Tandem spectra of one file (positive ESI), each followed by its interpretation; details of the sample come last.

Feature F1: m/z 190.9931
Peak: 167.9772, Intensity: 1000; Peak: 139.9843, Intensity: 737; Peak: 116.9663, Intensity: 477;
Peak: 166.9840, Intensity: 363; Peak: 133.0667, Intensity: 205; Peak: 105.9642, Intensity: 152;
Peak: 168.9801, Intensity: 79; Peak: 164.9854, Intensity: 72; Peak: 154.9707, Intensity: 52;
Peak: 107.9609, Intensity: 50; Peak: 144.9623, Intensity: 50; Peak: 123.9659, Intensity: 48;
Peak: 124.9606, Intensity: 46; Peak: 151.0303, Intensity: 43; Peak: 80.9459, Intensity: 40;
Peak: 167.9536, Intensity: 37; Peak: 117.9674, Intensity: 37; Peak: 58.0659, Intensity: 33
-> Reads as inorganic or metal-containing ion. RT 0.2 min.

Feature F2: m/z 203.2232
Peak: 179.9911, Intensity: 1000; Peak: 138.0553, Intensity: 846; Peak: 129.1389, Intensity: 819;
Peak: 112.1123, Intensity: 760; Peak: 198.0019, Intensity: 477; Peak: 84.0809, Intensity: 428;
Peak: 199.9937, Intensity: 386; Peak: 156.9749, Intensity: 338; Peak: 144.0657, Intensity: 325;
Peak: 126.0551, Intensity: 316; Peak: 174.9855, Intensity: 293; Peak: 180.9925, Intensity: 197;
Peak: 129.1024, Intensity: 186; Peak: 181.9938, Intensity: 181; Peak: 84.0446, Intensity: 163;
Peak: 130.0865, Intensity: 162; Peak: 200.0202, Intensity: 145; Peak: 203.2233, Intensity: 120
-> The ion is C10H27N4+. Much of the strong signal is not assigned to this ion. RT 0.3 min.

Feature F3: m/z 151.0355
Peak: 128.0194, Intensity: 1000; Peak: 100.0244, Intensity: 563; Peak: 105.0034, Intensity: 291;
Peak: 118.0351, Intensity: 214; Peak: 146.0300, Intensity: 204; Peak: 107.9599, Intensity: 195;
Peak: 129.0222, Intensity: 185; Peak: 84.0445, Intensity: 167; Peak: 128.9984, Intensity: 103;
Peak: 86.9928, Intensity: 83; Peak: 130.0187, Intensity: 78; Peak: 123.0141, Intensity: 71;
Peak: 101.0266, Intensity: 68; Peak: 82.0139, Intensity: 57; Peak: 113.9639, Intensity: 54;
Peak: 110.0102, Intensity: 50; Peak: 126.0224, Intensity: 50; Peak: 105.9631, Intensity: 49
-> Likely magnesium adduct ion: MgC5H7N2O2+. RT 0.3 min.

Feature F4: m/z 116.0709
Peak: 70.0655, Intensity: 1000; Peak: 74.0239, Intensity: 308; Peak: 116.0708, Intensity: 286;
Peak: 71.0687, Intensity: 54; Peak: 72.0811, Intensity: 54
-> Likely Proline, O=C(O)C1CCCN1 (C5H9NO2, [M+H]+). RT 0.3 min.
Candidates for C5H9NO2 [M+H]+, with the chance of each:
Proline, O=C(O)C1CCCN1, p=78%
other, p=22%
Annotated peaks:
116.0708 precursor
74.0239 C2H4NO2+ (C3H6 lost)
72.0811 C4H10N+ (CO2 lost)
70.0655 C4H8N+ pyrrolinium (proline/pyrrolidine immonium)

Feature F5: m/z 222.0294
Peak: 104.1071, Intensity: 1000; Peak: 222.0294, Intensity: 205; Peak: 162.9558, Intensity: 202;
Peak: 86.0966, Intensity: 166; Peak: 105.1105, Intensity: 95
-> Likely Phosphocholine, C[N+](C)(C)CCOP(=O)([O-])O (C5H14NO4P, [M+K]+). This scan alone may not settle the call. RT 0.3 min.
Candidates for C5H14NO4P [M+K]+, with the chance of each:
Phosphocholine, C[N+](C)(C)CCOP(=O)([O-])O, p=76%
other, p=24%
Annotated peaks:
222.0294 precursor
162.9558 C2H5KO4P+ (C3H9N lost)
104.1071 C5H14NO+ choline
86.0966 C5H12N+

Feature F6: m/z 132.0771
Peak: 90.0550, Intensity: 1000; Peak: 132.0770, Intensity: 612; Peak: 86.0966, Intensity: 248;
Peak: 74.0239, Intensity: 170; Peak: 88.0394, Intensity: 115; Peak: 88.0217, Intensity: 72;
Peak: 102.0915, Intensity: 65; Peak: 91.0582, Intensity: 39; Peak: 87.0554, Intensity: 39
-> Likely Creatine, CN(CC(=O)O)C(=N)N (C4H9N3O2, [M+H]+). RT 0.3 min.
Candidates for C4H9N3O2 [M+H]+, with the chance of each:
Creatine, CN(CC(=O)O)C(=N)N, p=88%
other, p=12%
Annotated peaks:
132.0770 precursor
90.0550 C3H8NO2+ (CH2N2 lost)
88.0394 C3H6NO2+ (CH4N2 lost)
74.0239 C2H4NO2+ (C2H6N2 lost)

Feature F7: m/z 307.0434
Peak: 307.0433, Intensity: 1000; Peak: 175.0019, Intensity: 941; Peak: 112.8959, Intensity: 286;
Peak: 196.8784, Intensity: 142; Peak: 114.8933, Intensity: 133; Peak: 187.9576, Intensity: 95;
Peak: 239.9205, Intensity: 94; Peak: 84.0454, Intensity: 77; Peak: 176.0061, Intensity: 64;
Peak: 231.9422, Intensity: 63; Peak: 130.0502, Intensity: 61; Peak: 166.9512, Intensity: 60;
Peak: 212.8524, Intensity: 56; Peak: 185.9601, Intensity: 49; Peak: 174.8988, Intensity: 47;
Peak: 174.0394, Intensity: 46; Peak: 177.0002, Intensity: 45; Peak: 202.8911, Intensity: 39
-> Precursor loses C5H8O4 to 175.0019. Fragments with one fitting formula: 130.0502 C5H8NO3+, 84.0454 C4H6NO+. No confident formula. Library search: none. RT 0.3 min.

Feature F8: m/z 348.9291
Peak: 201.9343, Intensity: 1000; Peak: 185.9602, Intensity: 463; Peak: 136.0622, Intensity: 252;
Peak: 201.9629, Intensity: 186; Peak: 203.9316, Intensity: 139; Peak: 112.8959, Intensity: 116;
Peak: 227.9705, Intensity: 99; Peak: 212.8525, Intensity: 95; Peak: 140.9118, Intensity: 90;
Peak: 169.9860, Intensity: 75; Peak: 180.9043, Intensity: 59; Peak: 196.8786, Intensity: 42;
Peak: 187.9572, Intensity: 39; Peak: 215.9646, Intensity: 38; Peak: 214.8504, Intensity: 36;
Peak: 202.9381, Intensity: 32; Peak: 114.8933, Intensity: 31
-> Reads as inorganic or metal-containing ion. RT 0.3 min.

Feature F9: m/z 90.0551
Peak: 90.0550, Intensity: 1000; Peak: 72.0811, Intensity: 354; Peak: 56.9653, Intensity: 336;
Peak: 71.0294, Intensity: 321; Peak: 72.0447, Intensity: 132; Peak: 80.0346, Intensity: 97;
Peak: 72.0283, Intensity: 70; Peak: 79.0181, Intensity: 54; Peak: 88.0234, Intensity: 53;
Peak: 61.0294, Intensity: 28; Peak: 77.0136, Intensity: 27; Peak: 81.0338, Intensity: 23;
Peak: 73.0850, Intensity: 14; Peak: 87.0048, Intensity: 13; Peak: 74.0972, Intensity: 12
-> Likely formula C3H7NO2 ([M+H]+, ion C3H8NO2+). RT 0.3 min.

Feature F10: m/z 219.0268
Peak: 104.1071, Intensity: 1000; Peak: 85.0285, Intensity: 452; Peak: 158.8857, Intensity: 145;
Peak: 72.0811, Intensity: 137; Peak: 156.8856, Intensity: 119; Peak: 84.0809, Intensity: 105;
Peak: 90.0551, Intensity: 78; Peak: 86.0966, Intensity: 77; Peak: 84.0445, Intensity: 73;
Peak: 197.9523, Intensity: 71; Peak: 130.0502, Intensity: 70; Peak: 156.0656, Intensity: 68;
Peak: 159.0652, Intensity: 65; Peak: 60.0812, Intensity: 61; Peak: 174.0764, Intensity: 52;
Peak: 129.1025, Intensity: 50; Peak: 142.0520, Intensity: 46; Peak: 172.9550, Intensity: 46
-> Fragments with one fitting formula: 130.0502 C5H8NO3+, 90.0551 C3H8NO2+, 85.0285 C4H5O2+, 84.0445 C4H6NO+. Often a marker: 85.0285 (the acylcarnitine marker); isomers are possible. No confident formula. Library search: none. RT 0.4 min.

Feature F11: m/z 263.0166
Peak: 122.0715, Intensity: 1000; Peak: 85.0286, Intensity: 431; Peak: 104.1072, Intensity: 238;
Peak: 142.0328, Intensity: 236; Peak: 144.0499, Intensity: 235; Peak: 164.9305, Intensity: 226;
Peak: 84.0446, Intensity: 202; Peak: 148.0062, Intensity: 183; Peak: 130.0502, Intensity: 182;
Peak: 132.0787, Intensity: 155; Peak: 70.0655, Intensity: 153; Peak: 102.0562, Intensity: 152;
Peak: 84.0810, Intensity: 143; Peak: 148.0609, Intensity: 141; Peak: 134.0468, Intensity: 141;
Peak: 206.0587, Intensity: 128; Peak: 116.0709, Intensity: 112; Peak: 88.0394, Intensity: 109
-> Fragments with one fitting formula: 130.0502 C5H8NO3+, 88.0394 C3H6NO2+, 85.0286 C4H5O2+, 84.0446 C4H6NO+. Often a marker: 84.0446 (glutamate or glutamine fragment); isomers are possible. No confident formula. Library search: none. RT 0.4 min.

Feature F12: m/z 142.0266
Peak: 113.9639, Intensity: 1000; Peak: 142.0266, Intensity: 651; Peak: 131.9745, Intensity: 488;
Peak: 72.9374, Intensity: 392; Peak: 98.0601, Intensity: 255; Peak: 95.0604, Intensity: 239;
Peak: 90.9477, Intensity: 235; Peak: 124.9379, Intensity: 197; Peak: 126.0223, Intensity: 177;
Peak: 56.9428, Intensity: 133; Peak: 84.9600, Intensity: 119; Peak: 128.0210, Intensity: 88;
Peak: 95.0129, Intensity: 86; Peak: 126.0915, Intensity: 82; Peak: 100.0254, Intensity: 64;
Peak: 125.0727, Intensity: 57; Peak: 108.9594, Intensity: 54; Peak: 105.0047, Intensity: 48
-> Fragments with one fitting formula: 95.0129 C5H3O2+. No confident formula. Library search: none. RT 0.4 min.

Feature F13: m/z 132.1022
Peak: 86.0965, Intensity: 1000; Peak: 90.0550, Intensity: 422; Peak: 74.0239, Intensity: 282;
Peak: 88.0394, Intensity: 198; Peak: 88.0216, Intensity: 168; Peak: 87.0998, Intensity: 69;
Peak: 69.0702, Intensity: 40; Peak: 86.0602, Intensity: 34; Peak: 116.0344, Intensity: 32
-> [M+H]+ of C6H13NO2; a weak lead is Leucine, CC(C)CC(N)C(=O)O or something close to it. RT 0.4 min.
Candidates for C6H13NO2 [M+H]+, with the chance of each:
Leucine, CC(C)CC(N)C(=O)O, p=63%
Isoleucine, CCC(C)C(N)C(=O)O, p=5%
other, p=32%
Annotated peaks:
90.0550 C3H8NO2+ (C3H6 lost)
88.0394 C3H6NO2+ (C3H8 lost)
86.0965 C5H12N+ (CH2O2 lost)
74.0239 C2H4NO2+ (C4H10 lost)

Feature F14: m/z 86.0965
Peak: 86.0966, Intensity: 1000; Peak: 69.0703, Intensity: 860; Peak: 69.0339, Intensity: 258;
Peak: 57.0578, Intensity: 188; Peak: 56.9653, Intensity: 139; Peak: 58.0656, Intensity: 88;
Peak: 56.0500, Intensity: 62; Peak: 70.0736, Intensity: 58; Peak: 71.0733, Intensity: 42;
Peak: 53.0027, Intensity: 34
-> Likely formula C5H11N ([M+H]+, ion C5H12N+). RT 0.4 min.
Candidates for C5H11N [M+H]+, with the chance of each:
pentan-2-imine, CCCC(C)=N, p=5%
Piperidine, C1CCNCC1, p=5%
2-methylbutan-1-imine, CCC(C)C=N, p=3%
other, p=87%
Annotated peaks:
86.0966 precursor
69.0703 C5H9+ (NH3 lost)
58.0656 C3H8N+ (C2H4 lost)
56.0500 C3H6N+ (C2H6 lost)

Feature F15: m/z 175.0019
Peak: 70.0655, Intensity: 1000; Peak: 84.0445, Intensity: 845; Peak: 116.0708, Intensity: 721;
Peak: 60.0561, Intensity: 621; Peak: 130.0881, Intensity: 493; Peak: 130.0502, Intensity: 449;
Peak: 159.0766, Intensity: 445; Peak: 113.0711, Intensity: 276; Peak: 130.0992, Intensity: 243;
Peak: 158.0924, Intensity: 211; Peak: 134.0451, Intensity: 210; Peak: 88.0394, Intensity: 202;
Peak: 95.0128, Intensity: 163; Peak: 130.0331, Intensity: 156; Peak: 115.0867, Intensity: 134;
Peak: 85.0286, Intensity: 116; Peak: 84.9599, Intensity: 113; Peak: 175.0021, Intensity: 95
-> Fragments with one fitting formula: 95.0128 C5H3O2+. No confident formula. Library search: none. RT 0.4 min.

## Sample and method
Organism: Mus musculus
Acquired on: Q-Exactive
Preparation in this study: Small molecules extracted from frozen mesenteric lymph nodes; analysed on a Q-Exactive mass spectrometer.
Genotype: LDLR knockout
Treatment: IHH exposure in chamber
Time: 6 weeks
Material: mesenteric lymph node
Medium: high-fat diet
Latitude and longitude as deposited: 32.84 N, 117.26 W
Study: Mouse Mesenteric Lymph Node Metabolites
